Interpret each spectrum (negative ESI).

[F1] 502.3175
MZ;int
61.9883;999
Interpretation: Tentative composition C29H44NO6-. Estimated probability 0.88. CE 27.5.

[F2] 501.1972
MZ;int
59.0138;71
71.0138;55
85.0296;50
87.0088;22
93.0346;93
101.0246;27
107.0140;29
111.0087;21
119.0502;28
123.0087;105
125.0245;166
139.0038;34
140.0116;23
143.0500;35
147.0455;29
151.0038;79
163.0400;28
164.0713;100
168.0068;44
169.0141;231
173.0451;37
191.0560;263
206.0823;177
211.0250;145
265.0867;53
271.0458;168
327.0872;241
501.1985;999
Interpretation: Tentative composition C23H33O12-. Estimated probability 0.60. CE 27.5.
Peak formulas, by exact mass: 59.0138: C2H3O2- | 71.0138: C3H3O2- | 85.0296: C4H5O2- | 87.0088: C3H3O3- | 93.0346: C6H5O- | 101.0246: C4H5O3- | 111.0087: C5H3O3- | 119.0502: C8H7O- | 125.0245: C6H5O3- | 143.0500: C10H7O- | 147.0455: C9H7O2- | 163.0400: C9H7O3- | 168.0068: C7H4O5-• | 169.0141: C7H5O5- | 173.0451: C7H9O5- | 191.0560: C7H11O6- | 211.0250: C9H7O6- | 265.0867: C17H13O3- | 271.0458: C11H11O8- | 501.1985: C23H33O12- precursor

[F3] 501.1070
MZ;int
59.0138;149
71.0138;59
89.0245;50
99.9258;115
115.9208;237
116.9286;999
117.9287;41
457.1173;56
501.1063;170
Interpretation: Reads as inorganic or metal-containing ion. Estimated probability 0.80. CE 27.5.

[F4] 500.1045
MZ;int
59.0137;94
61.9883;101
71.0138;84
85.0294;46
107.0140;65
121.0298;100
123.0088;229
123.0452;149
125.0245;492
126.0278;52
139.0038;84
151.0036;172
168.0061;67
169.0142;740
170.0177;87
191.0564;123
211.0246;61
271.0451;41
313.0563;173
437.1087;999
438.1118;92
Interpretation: The ion is C20H22NO14-. Estimated probability 1.00. CE 27.5.
Peak formulas, by exact mass: 59.0137: C2H3O2- | 71.0138: C3H3O2- | 85.0294: C4H5O2- | 121.0298: C7H5O2- | 123.0452: C7H7O2- | 125.0245: C6H5O3- | 169.0142: C7H5O5- | 191.0564: C7H11O6- | 211.0246: C9H7O6- | 313.0563: C13H13O9- (C7H9NO5 lost)

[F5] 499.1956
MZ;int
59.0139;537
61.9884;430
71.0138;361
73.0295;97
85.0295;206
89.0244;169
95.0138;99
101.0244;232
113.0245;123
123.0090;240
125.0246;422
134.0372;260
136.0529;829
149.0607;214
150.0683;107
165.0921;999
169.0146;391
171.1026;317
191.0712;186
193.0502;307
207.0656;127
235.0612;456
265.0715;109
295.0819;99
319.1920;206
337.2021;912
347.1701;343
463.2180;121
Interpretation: Low-mass fragments fit 171.1026 C9H15O3-, 125.0246 C6H5O3-, 113.0245 C5H5O3-, 101.0244 C4H5O3-, 95.0138 C5H3O2-, 89.0244 C3H5O3-, 85.0295 C4H5O2-, 73.0295 C3H5O2-, 71.0138 C3H3O2-, 59.0139 C2H3O2-. Commonly read as 89.0244 (lactate), though other structures fit. CE 27.5.

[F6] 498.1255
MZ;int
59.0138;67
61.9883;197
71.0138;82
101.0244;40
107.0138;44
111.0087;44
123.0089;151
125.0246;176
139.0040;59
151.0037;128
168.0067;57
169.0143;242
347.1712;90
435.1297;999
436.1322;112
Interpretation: Tentative composition C21H24NO13-. CE 27.5.

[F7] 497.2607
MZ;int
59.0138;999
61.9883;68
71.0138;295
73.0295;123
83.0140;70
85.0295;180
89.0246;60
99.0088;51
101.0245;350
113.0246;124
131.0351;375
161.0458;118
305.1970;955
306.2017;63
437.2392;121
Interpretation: Ion C22H41O12-, likely [M+CH3COO]- of C20H38O10; structure open. Estimated probability 0.87. CE 27.5.
Peak formulas, by exact mass: 59.0138: C2H3O2- | 71.0138: C3H3O2- | 73.0295: C3H5O2- | 83.0140: C4H3O2- | 85.0295: C4H5O2- | 89.0246: C3H5O3- | 99.0088: C4H3O3- | 101.0245: C4H5O3- | 113.0246: C5H5O3- | 131.0351: C5H7O4- | 161.0458: C6H9O5- | 305.1970: C15H29O6- (C7H12O6 lost) | 437.2392: C20H37O10- (C2H4O2 lost)

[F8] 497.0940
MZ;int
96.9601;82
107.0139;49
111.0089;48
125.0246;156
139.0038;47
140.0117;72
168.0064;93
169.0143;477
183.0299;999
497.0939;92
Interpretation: Tentatively COC(=O)c1cc(O)c(O)c(OC2OC(COC(=O)c3cc(O)c(O)c(O)c3)C(O)C(O)C2O)c1 or a related isomer (C21H22O14, [M-H]-). Estimated probability 0.51. CE 27.5.
Peak formulas, by exact mass: 111.0089: C5H3O3- | 125.0246: C6H5O3- | 169.0143: C7H5O5- | 183.0299: C8H7O5- | 497.0939: C21H21O14- precursor

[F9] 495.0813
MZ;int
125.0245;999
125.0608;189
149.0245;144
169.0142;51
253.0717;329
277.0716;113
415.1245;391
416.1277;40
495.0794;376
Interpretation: Losses from the precursor: SO3 to 415.1245. Low-mass fragments fit 125.0608 C7H9O2-, 125.0245 C6H5O3-. CE 27.5.

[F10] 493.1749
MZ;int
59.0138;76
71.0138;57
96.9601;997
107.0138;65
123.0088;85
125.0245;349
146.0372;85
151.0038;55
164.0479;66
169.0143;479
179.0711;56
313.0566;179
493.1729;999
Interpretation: Low-mass fragments fit 125.0245 C6H5O3-, 71.0138 C3H3O2-, 59.0138 C2H3O2-. Ranked ion formulas (unconfirmed): C21H33O11S- (score 0.17, explains 97%). CE 27.5.

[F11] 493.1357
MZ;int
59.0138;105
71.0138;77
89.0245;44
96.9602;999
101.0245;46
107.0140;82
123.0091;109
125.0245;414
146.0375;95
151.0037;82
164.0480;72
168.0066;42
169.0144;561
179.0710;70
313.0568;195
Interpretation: The ion is C23H25O12-. Estimated probability 1.00. CE 27.5.
Peak formulas, by exact mass: 59.0138: C2H3O2- | 71.0138: C3H3O2- | 89.0245: C3H5O3- | 101.0245: C4H5O3- | 125.0245: C6H5O3- | 169.0144: C7H5O5- | 179.0710: C10H11O3- | 313.0568: C13H13O9- (C10H12O3 lost)

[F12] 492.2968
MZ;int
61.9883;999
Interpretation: Tentative composition C27H42NO7-. Estimated probability 0.62. CE 27.5.

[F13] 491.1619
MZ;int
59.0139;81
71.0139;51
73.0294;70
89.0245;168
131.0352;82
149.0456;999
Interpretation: Low-mass fragments fit 149.0456 C5H9O5-, 131.0352 C5H7O4-, 89.0245 C3H5O3-, 73.0294 C3H5O2-, 71.0139 C3H3O2-, 59.0139 C2H3O2-. Commonly read as 89.0245 (lactate), though other structures fit. Ranked ion formulas (unconfirmed): C30H23N2O5- (score 0.19, explains 95%). CE 27.5.

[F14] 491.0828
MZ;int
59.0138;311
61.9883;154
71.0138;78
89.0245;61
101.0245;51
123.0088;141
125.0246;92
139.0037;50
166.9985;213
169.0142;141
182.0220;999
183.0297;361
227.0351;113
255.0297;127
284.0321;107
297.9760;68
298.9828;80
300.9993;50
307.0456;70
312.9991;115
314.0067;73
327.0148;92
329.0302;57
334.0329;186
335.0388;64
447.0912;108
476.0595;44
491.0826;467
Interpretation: Tentative composition C22H19O13-. Estimated probability 0.86. CE 27.5.
Peak formulas, by exact mass: 59.0138: C2H3O2- | 71.0138: C3H3O2- | 89.0245: C3H5O3- | 101.0245: C4H5O3- | 125.0246: C6H5O3- | 169.0142: C7H5O5- | 182.0220: C8H6O5-• | 183.0297: C8H7O5- | 227.0351: C13H7O4- | 284.0321: C15H8O6-• | 307.0456: C14H11O8- (C8H8O5 lost) | 329.0302: C16H9O8- (C6H10O5 lost) | 334.0329: C15H10O9-• | 491.0826: C22H19O13- precursor

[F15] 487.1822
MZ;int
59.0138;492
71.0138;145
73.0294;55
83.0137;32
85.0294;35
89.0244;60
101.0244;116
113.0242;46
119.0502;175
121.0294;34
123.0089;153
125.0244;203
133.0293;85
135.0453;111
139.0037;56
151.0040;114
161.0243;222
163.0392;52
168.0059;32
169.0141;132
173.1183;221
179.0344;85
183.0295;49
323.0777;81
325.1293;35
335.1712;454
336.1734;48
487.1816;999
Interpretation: Tentatively CCCCC(OC1OC(COC(=O)c2cc(O)c(O)c(O)c2)C(O)C(O)C1O)C(C)CC(=O)O or a related isomer (C22H32O12, [M-H]-). Estimated probability 0.50. CE 27.5.
Peak formulas, by exact mass: 59.0138: C2H3O2- | 71.0138: C3H3O2- | 73.0294: C3H5O2- | 83.0137: C4H3O2- | 85.0294: C4H5O2- | 89.0244: C3H5O3- | 101.0244: C4H5O3- | 113.0242: C5H5O3- | 119.0502: C8H7O- | 121.0294: C7H5O2- | 125.0244: C6H5O3- | 133.0293: C8H5O2- | 135.0453: C8H7O2- | 161.0243: C9H5O3- | 169.0141: C7H5O5- | 173.1183: C9H17O3- | 179.0344: C9H7O4- | 183.0295: C8H7O5- | 323.0777: C15H15O8- (C7H16O4 lost) | 325.1293: C16H21O7- (C6H10O5 lost) | 335.1712: C15H27O8- (C7H4O4 lost) | 487.1816: C22H31O12- precursor
Possible structures for C22H32O12 [M-H]- (probability): 18% CCCCC(OC1OC(COC(=O)c2cc(O)c(O)c(O)c2)C(O)C(O)C1O)C(C)CC(=O)O | 82% none of these

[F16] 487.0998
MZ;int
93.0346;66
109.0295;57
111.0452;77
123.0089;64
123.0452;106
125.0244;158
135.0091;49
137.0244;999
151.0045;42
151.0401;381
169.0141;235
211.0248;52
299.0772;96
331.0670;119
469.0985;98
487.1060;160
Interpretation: Low-mass fragments fit 125.0244 C6H5O3-, 123.0452 C7H7O2-, 111.0452 C6H7O2-, 109.0295 C6H5O2-, 93.0346 C6H5O-. Ranked ion formulas (unconfirmed): C14H25N4O11P2- (score 0.10, explains 92%). CE 27.5.

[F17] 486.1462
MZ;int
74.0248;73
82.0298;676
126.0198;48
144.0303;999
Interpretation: Ion C17H28NO15-, likely [M-H]- of C17H29NO15; structure open. Estimated probability 0.86. CE 27.5.
Peak formulas, by exact mass: 74.0248: C2H4NO2- | 82.0298: C4H4NO- | 126.0198: C5H4NO3- | 144.0303: C5H6NO4-

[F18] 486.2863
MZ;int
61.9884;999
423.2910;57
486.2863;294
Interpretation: Ranked ion formulas (unconfirmed): C28H40NO6- (score 0.84, explains 74%). CE 27.5.

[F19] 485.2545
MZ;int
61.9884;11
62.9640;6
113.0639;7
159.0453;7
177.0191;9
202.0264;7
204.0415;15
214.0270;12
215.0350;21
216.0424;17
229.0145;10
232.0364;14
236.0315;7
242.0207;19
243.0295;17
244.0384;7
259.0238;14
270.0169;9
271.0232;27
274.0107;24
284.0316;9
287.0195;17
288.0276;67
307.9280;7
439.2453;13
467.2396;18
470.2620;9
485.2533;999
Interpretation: The ion is C28H37O7-. CE 27.5.

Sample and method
Study organism: Toxicodendron succedaneum
MS platform: Q Exactive
Study: Reference metabolome of Toxicodendron succedaneum, several tissues, redundant spectra removed
